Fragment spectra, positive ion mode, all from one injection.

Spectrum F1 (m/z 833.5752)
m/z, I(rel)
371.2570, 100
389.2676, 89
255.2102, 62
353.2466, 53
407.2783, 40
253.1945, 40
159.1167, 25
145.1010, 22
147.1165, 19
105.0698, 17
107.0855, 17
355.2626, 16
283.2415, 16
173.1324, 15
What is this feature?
By mass alone: 173.1324 C13H17+, 147.1165 C11H15+, 107.0855 C8H11+, 105.0698 C8H9+. Retention time: 328 s.

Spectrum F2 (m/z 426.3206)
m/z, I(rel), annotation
355.2625, 100, C24H35O2+ loss of H9NO3
372.2607, 47, 
255.2103, 45, 
371.2575, 38, 
373.2725, 33, C24H37O3+ loss of 2 H2O + NH3
354.2501, 30, 
105.0698, 28, C8H9+
256.2139, 25, 
107.0854, 25, C8H11+
253.1947, 25, 
145.1011, 25, 
159.1166, 25, 
353.2466, 24, 
119.0854, 22, C9H11+
Best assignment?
[M+NH4]+ of C24H40O5; probably cholic acid, CC(CCC(=O)O)C1CCC2C3C(O)CC4CC(O)CCC4(C)C3CC(O)C12C or a near isomer. Likely class: Steroids and steroid derivatives. Retention time: 329 s.
Ranked candidates for C24H40O5 [M+NH4]+: cholic acid, CC(CCC(=O)O)C1CCC2C3C(O)CC4CC(O)CCC4(C)C3CC(O)C12C 0.08 | CC(CCC(=O)O)C1C(O)CC2C3C(O)CC4CCCCC4(C)C3CC(O)C21C 0.08 | CC(CCC(=O)O)C1CCC2C3C(O)CC4CC(O)CCC4(C)C3C(O)CC12C 0.07 | avicholic acid, CC(CCC(=O)O)C1C(O)CC2C3C(O)CC4CC(O)CCC4(C)C3CCC21C 0.06 | CC(CCC(=O)O)C1CCC2C3C(O)CC4(O)CCCCC4(C)C3CC(O)C12C 0.04 | something else 0.67

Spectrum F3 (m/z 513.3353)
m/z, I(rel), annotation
496.3089, 100, C27H46NO5S+ loss of NH3
108.0476, 59, C3H10NOS+
378.2783, 27, C26H36NO+
460.2881, 24, C27H42NO3S+ loss of 2 H2O + NH3
396.2888, 24, C26H38NO2+
98.0599, 22, C5H8NO+
478.2990, 19, C27H44NO4S+ loss of H2O + NH3
335.2356, 19, 
317.2255, 16, 
442.2762, 15, C27H40NO2S+ loss of H9NO3
209.1329, 9, C16H17+
100.0755, 9, C5H10NO+
414.2982, 8, C26H40NO3+ loss of CH9NO2S
183.1167, 5, C14H15+
Identity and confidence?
[M+NH4]+ of C27H45NO5S, probably CC(CCC(=O)NCCS(C)=O)C1CCC2C3C(=O)CC4CC(O)CCC4(C)C3CC(O)C12C. Likely class: Steroids and steroid derivatives. Retention time: 329 s.
Ranked candidates for C27H45NO5S [M+NH4]+: CC(CCC(=O)NCCS(C)=O)C1CCC2C3C(=O)CC4CC(O)CCC4(C)C3CC(O)C12C 0.72 | something else 0.28

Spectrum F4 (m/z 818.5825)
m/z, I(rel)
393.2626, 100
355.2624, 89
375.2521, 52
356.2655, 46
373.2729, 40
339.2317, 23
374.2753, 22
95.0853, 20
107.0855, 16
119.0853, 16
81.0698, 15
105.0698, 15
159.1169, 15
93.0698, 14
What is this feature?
Composition C48H81O10+; not identified further. What was isolated is the M+1 isotope of that ion. Retention time: 329 s.

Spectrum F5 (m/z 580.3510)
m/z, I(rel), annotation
411.3250, 100, 
393.3144, 59, 
429.3365, 58, 
447.3460, 46, 
123.1169, 38, C9H15+
81.0699, 36, C6H9+
95.0855, 33, C7H11+
121.1011, 18, 
107.0855, 17, C8H11+
109.1012, 17, C8H13+
159.1170, 17, 
375.3037, 17, 
93.0698, 16, C7H9+
145.1013, 16, 
Annotation?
C28H54NO9S+; most likely C28H50O9S as [M+NH4]+. No structure assigned. Likely class: Steroids and steroid derivatives. Retention time: 331 s.

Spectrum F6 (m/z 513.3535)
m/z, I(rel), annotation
442.2945, 100, C27H40NO4+ loss of H9NO3
460.3050, 76, C27H42NO5+ loss of 2 H2O + NH3
106.0498, 53, C3H8NO3+
337.2522, 42, C24H33O+
478.3165, 31, C27H44NO6+ loss of H2O + NH3
209.1322, 28, C16H17+
60.0446, 25, C2H6NO+
319.2417, 24, C24H31+
496.3260, 21, C27H46NO7+ loss of NH3
227.1426, 14, C16H19O+
107.0853, 12, C8H11+
105.0698, 11, C8H9+
199.1479, 11, C15H19+
81.0698, 10, C6H9+
Identity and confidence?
[M+NH4]+ of C27H45NO7, probably Ser-CA, CC(CCC(=O)NC(CO)C(=O)O)C1CCC2C3C(O)CC4CC(O)CCC4(C)C3CC(O)C12C. Likely class: Steroids and steroid derivatives. Retention time: 333 s.
Ranked candidates for C27H45NO7 [M+NH4]+: Ser-CA, CC(CCC(=O)NC(CO)C(=O)O)C1CCC2C3C(O)CC4CC(O)CCC4(C)C3CC(O)C12C 0.72 | something else 0.28

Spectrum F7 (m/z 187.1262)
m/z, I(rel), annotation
88.0215, 100, C3H6NS+ loss of C6H13N
187.1262, 40, precursor
83.0854, 27, C6H11+ (*C1CCCCC1)
55.0545, 12, C4H7+
119.9751, 8, 
118.9674, 5, 
Annotation?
[M+H]+ of C9H18N2S, probably 3-cyclohexyl-1,1-dimethylthiourea, CN(C)C(=S)NC1CCCCC1. Likely class: Thioureas. Retention time: 333 s.
Ranked candidates for C9H18N2S [M+H]+: 3-cyclohexyl-1,1-dimethylthiourea, CN(C)C(=S)NC1CCCCC1 0.73 | something else 0.27

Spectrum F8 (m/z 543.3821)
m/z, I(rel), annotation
108.0477, 100, C3H10NOS+
444.2922, 86, C27H42NO2S+ loss of C2H13NO3
498.3246, 85, C27H48NO5S+ loss of C2H7N
380.2940, 72, C26H38NO+
462.3030, 71, C27H44NO3S+ loss of C2H11NO2
480.3135, 57, C27H46NO4S+ loss of C2H9NO
337.2519, 51, C16H37N2O3S+
98.0600, 42, C5H8NO+
319.2418, 30, C16H35N2O2S+
398.3045, 27, C26H40NO2+
209.1324, 18, 
295.2418, 12, C22H31+
199.1482, 11, C15H19+
211.1483, 10, C16H19+
Best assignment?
C29H55N2O5S+; most likely C29H51NO5S as [M+NH4]+. No structure assigned. Likely class: Steroids and steroid derivatives. Retention time: 334 s.

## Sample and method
Organism: Mus musculus
Instrument: Q Exactive
Preparation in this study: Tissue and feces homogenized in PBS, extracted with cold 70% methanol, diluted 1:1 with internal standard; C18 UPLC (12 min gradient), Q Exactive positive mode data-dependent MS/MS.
Sample metadata: genotype: Baat knockout; extract: 70% methanol; material: gallbladder
Data set: BAAT knockout mouse metabolome
Tags: Mouse, bile acid, BAAT
Repository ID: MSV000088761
